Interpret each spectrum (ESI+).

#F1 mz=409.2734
79.055,318 (C6H7+)
81.070,494 (C6H9+)
91.054,315 (C7H7+)
93.070,748 (C7H9+)
95.049,1000 (C6H7O+)
95.086,425 (C7H11+)
105.070,907 (C8H9+)
107.086,519 (C8H11+)
109.065,243 (C7H9O+)
119.086,752 (C9H11+)
121.065,269 (C8H9O+)
121.101,709 (C9H13+)
131.085,447 (C10H11+)
133.101,381 (C10H13+)
142.078,254 (C11H10+•)
143.086,425 (C11H11+)
145.101,674 (C11H13+)
147.117,334 (C11H15+)
149.096,264 (C10H13O+)
157.102,544 (C12H13+)
159.117,398 (C12H15+)
167.107,695 (C10H15O2+)
169.102,298 (C13H13+)
171.118,349 (C13H15+)
173.132,281 (C13H17+)
183.117,269 (C14H15+)
195.117,245 (C15H15+)
221.154,226 (C14H21O2+)
Which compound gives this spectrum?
Ion C27H37O3+, likely [M+H]+ of C27H36O3; structure open. (p = 0.76). RT 5.1 min.
Possible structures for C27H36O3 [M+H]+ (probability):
  Apo-10'-violaxanthal, CC(C=CC=O)=CC=CC=C(C)C=CC=C(C)C=CC12OC1(C)CC(O)CC2(C)C, p=0.16
  CC(C=CC=O)=CC=CC=C(C)C=CC=C(C)C1C=C2C(C)(C)CC(O)CC2(C)O1 (in silico), p=0.07
  something else, p=0.77

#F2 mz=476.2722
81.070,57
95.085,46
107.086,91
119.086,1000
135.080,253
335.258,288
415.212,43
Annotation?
Small ions: 135.080 C9H11O+, 119.086 C9H11+, 107.086 C8H11+, 81.070 C6H9+. RT 4.8 min.

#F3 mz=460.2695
113.060,128 (C6H9O2+)
119.086,170 (C9H11+)
131.070,49 (C6H11O3+)
133.065,1000 (C9H9O+)
263.128,110 (C15H19O4+)
281.138,167 (C15H21O5+)
Which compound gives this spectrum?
Best ion formula, uncertain: C26H38NO6+. (p = 0.84). RT 5.0 min.

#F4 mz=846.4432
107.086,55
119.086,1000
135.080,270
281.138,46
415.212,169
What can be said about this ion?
Small ions: 135.080 C9H11O+, 119.086 C9H11+, 107.086 C8H11+. RT 4.8 min.

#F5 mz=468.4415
81.070,35 (C6H9+)
89.060,77
102.091,232 (C5H12NO+)
123.117,35 (C9H15+)
133.086,36
311.294,630 (C20H39O2+)
328.322,89 (C20H42NO2+)
368.353,840 (C23H46NO2+)
468.441,1000 (precursor)
What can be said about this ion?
[M+H]+ of C29H57NO3; probably CCCCCCCCCCCCCCCCCC(=O)OCCN1C(C)(C)CC(O)CC1(C)C or a near isomer. Likely class: Fatty Acyls. (p = 0.70). RT 5.3 min.
Possible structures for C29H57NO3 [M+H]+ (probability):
  CCCCCCCCCCCCCCCCCC(=O)OCCN1C(C)(C)CC(O)CC1(C)C, p=0.70
  something else, p=0.30

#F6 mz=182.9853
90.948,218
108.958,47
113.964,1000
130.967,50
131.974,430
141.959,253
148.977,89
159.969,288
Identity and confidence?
Probably not a sample metabolite as such: iron adduct ion, FeC5H7N2O2+. (p = 0.91). RT 5.2 min.

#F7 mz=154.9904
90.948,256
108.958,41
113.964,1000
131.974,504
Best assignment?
Likely inorganic or metal-containing ion. (p = 0.80). RT 4.9 min.

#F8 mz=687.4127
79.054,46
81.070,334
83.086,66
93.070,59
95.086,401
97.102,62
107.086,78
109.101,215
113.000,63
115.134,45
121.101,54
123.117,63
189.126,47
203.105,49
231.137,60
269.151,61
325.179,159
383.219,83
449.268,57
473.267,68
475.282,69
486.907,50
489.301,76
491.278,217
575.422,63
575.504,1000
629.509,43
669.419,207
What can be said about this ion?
Best ion formula, uncertain: C39H59O10+. RT 5.2 min.

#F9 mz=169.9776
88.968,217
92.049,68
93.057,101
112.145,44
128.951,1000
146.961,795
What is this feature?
Likely inorganic or metal-containing ion. (p = 0.80). RT 4.9 min.

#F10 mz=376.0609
98.984,1000
174.992,108
176.989,241
252.997,146
254.995,42 (C5H14Cl2O5P+)
Annotation?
Best ion formula, uncertain: C10H26Cl3NO5P+. This ion alone may not settle the call. (p = 0.68). RT 4.6 min.

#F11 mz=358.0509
98.984,1000
174.992,357
251.000,214
327.007,71 (C9H19Cl3O4P+ (loss of CH5N))
What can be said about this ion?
Best ion formula, uncertain: C10H24Cl3NO4P+. (p = 0.78). RT 4.6 min.
Possible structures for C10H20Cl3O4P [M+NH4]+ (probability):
  CC(CCl)OP(=O)(OC(C)CCl)OC(C)CCCl (in silico), p=0.06
  O=P(OCCCCl)(OCCCCl)OCCCCCl (in silico), p=0.05
  CCC(Cl)COP(=O)(OCC(C)Cl)OCC(C)Cl (in silico), p=0.05
  something else, p=0.84

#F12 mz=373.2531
79.054,271 (C6H7+)
81.070,489 (C6H9+)
91.054,370 (C7H7+)
93.070,525 (C7H9+)
95.049,518 (C6H7O+)
95.086,346 (C7H11+)
105.070,1000 (C8H9+)
107.086,358 (C8H11+)
109.065,287 (C7H9O+)
119.086,875 (C9H11+)
121.101,268 (C9H13+)
131.086,382 (C10H11+)
133.101,735 (C10H13+)
143.086,665 (C11H11+)
145.101,684 (C11H13+)
157.101,754 (C12H13+)
159.117,293 (C12H15+)
169.101,387 (C13H13+)
171.117,410 (C13H15+)
173.132,281 (C13H17+)
193.101,264 (C15H13+)
195.117,351 (C15H15+)
197.133,404 (C15H17+)
207.117,462 (C16H15+)
209.133,338 (C16H17+)
221.133,354 (C17H17+)
235.148,354 (C18H19+)
373.253,421 (precursor)
Best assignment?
Best ion formula, uncertain: C27H33O+. This ion alone may not settle the call. (p = 0.80). RT 5.1 min.

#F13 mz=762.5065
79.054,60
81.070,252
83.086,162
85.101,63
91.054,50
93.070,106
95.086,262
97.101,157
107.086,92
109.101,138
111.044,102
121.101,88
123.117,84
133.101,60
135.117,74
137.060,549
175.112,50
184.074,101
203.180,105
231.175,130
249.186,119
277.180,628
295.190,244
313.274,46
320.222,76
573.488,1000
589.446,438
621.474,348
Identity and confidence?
Small ions: 135.117 C10H15+, 133.101 C10H13+, 123.117 C9H15+, 121.101 C9H13+, 111.044 C6H7O2+, 109.101 C8H13+, 107.086 C8H11+, 97.101 C7H13+, 95.086 C7H11+, 93.070 C7H9+, 91.054 C7H7+, 85.101 C6H13+, 83.086 C6H11+, 81.070 C6H9+, 79.054 C6H7+. RT 5.2 min.

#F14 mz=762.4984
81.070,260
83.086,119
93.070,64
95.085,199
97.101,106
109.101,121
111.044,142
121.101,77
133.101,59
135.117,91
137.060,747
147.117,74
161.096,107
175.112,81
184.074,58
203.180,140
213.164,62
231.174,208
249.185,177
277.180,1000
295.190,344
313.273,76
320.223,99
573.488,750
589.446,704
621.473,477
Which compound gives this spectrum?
Small ions: 161.096 C11H13O+, 147.117 C11H15+, 137.060 C8H9O2+, 135.117 C10H15+, 133.101 C10H13+, 121.101 C9H13+, 111.044 C6H7O2+, 109.101 C8H13+, 97.101 C7H13+, 95.085 C7H11+, 93.070 C7H9+, 83.086 C6H11+, 81.070 C6H9+. RT 5.1 min.

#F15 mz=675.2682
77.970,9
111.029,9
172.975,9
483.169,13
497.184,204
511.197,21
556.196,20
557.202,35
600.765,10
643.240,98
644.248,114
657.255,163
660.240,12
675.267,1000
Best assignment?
Losses from the precursor: CH4O to 643.240. Tentative formulas, best first: C38H40N2NaO8+ (score 0.84, explains 85%); C29H48NaO14S+ (score 0.09, explains 88%). The first would be C38H40N2O8 as [M+Na]+. Assuming C38H40N2NaO8+: fragment formulas: 657.255 C38H38N2NaO7+, 643.240 C37H36N2NaO7+, 497.184 C31H26N2NaO3+, 483.169 C30H24N2NaO3+, 111.029 C2H7O5+. RT 4.7 min.

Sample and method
Sample origin: Cucumis melo (melon)
Acquired on: Q Exactive
Time: 5 days
Treatment: untreated control
Material: leaves
Title: bacterized leaves
Keywords: Leaves changes after bacterization
MassIVE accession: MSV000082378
